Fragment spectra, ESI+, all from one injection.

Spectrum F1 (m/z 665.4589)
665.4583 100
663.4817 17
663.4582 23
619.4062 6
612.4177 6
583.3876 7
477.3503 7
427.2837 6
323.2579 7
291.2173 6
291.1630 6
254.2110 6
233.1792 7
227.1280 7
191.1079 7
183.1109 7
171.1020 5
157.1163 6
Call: Best ion formula, uncertain: C36H66NaO9+. This ion alone may not settle the call. tR 8.2 min.

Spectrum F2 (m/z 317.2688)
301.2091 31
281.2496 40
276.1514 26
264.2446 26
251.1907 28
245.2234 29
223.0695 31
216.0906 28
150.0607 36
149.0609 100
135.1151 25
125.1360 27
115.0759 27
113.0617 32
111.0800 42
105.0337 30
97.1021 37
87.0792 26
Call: Best ion formula, uncertain: C18H37O4+. Some main peaks are unassigned, so the spectrum may be mixed. tR 5.5 min.

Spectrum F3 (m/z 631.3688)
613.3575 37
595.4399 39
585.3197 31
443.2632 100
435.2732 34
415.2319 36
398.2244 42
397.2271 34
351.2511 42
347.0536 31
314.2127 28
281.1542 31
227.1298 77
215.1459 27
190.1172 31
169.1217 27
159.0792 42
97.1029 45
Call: Losses from the precursor: H2O to 613.3575. Fragments with one fitting formula: 97.1029 C7H13+. Ranked ion formulas (unconfirmed): C33H51N4O8+ (score 0.14, explains 91%). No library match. tR 6.0 min.

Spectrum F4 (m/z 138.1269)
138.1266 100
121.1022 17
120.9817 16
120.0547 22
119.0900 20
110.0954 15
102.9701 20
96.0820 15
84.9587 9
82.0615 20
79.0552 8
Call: Best ion formula, uncertain: C9H16N+. tR 4.7 min.

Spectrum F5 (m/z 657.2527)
654.3752 26
654.3113 35
514.1834 25
443.2191 24 C29H31O4+
355.1352 33
346.0705 24
343.0965 44 C22H15O4+
341.1497 24 C24H21O2+
325.0710 26 C18H13O6+
303.1041 26
298.1629 30
285.1817 29 C19H25O2+
193.0846 25 C11H13O3+
185.0769 25
181.0480 100 C9H9O4+
177.0914 46 C11H13O2+
143.1094 26
97.0674 27
Call: Best ion formula, uncertain: C34H41O13+. A better scan would help confirm this. Estimated probability 0.75. tR 3.8 min.

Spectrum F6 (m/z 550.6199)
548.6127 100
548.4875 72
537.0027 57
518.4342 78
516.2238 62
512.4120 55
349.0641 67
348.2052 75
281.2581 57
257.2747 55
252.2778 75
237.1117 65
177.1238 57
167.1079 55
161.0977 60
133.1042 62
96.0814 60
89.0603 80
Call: Fragments with one fitting formula: 96.0814 C6H10N+, 89.0603 C4H9O2+. Commonly read as 89.0603 (polyethylene glycol unit), though other structures fit. No confident formula. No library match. tR 8.3 min.

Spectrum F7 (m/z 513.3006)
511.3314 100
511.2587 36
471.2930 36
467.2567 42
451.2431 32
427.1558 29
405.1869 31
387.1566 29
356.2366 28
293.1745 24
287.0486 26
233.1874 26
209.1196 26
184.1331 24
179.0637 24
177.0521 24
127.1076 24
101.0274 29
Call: Losses from the precursor: C2H2O to 471.2930, C2H6O to 467.2567. No confident formula. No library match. tR 5.6 min.

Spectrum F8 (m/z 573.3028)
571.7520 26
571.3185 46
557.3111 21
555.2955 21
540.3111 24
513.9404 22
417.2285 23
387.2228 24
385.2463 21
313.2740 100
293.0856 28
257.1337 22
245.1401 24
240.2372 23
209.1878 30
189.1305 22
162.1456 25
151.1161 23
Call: Losses from the precursor: H2O to 555.2955. No confident formula. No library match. tR 5.8 min.

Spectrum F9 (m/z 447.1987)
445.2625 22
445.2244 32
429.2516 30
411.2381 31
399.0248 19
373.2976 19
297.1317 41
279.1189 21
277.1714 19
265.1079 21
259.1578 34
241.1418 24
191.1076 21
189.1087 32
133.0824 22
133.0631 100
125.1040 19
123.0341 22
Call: Best ion formula, uncertain: C24H31O8+. A better scan would help confirm this. Some main peaks are unassigned, so the spectrum may be mixed. tR 4.5 min.

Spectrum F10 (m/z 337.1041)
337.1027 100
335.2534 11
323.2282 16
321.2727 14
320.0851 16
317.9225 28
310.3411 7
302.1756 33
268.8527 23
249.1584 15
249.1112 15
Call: The ion is C18H18NaO5+. This ion alone may not settle the call. Some main peaks are unassigned, so the spectrum may be mixed. tR 7.4 min.

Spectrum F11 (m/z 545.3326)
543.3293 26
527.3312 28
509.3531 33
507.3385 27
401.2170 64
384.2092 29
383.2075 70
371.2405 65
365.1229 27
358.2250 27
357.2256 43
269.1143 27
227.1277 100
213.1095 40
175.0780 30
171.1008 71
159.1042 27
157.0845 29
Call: Losses from the precursor: HCl to 509.3531. No confident formula. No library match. tR 6.2 min.

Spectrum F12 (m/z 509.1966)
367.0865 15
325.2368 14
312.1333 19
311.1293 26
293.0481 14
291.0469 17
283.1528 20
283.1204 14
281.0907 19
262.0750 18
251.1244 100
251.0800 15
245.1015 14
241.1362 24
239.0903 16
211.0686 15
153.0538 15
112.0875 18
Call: Ranked ion formulas (unconfirmed): C20H33N2O13+ (score 0.12, explains 91%). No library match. tR 2.3 min.

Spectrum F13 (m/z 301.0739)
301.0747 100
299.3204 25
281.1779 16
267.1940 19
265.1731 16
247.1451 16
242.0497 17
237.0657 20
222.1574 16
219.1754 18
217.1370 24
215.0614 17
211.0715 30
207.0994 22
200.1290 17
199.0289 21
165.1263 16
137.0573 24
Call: Best ion formula, uncertain: C18H15NaOP+. This ion alone may not settle the call. Some main peaks are unassigned, so the spectrum may be mixed. tR 4.5 min.

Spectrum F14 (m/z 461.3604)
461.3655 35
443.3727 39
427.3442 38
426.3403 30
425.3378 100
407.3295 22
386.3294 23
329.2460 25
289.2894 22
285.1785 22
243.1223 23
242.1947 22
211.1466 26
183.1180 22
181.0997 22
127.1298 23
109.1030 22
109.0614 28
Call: Best ion formula, uncertain: C29H49O4+. A better scan would help confirm this. tR 7.2 min.

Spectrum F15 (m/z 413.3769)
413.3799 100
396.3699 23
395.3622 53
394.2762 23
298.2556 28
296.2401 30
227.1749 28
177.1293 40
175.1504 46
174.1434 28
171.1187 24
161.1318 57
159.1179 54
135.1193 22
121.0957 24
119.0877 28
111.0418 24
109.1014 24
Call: Best ion formula, uncertain: C29H49O+. Some main peaks are unassigned, so the spectrum may be mixed. tR 8.4 min.

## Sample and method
Study organism: Homo sapiens
Mass spectrometer: maXis
Sample: material: shirt swab; time: Week 9; method: reverse phase C18, positive ESI, Maxis Impact II
Project: Lululemon clothes study
